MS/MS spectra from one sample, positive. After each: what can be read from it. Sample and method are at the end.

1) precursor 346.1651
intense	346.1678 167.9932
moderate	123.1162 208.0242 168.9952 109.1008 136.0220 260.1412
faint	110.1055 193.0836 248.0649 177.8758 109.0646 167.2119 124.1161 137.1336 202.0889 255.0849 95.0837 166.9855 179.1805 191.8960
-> Ranked ion formulas (unconfirmed): C19H24NO5+, score 0.67. Under C19H24NO5+: peaks explained: 208.0242 C9H6NO5+, 123.1162 C9H15+, 109.1008 C8H13+, 109.0646 C7H9O+. Eluted at 11.8 min.

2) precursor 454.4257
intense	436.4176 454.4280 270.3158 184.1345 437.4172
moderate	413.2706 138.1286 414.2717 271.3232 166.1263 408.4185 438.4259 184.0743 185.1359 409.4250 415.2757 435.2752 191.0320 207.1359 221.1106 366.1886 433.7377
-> The ion is C28H56NO3+. A better scan would help confirm this. Eluted at 11.8 min.

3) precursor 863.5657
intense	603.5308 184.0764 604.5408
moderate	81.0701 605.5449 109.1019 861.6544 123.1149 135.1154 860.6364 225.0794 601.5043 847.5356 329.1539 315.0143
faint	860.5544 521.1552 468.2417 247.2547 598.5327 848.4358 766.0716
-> Low-mass fragments fit 109.1019 C8H13+, 81.0701 C6H9+. Eluted at 11.8 min.

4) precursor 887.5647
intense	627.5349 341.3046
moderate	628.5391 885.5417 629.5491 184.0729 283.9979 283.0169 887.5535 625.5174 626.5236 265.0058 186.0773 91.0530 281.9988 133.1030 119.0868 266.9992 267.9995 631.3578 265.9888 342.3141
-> C47H84O13P+; most likely C47H83O13P as [M+H]+. No structure assigned. Class: Glycerophospholipids. Confidence 0.79. Eluted at 11.9 min.
Peak assignments: 631.3578 C32H56O10P+; 629.5491 C41H73O4+; 627.5349 C41H71O4+; 341.3046 C21H41O3+; 283.0169 C15H8O4P+; 184.0729 C9H12O4+•

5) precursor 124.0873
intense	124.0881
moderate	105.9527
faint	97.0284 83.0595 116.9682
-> The ion is C6H10N3+. A better scan would help confirm this. Eluted at 11.8 min.

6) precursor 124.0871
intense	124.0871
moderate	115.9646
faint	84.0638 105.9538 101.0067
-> Ion formula probably C6H10N3+. A better scan would help confirm this. Eluted at 11.8 min.

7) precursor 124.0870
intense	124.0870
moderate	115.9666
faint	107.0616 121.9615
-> C6H10N3+; most likely C6H9N3 as [M+H]+. No structure assigned. Eluted at 12.0 min.

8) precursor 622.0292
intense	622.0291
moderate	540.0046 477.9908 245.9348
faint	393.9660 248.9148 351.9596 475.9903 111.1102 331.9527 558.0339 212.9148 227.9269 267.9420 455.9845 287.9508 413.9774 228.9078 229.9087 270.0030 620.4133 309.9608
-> Not annotated. Eluted at 11.9 min.

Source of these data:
Acquired on: maXis 4G
Sample: run type: blank
Title: Nobel twin study blood plasma
Keywords: blood, serum, twins, NAFLD, Cirrhosis
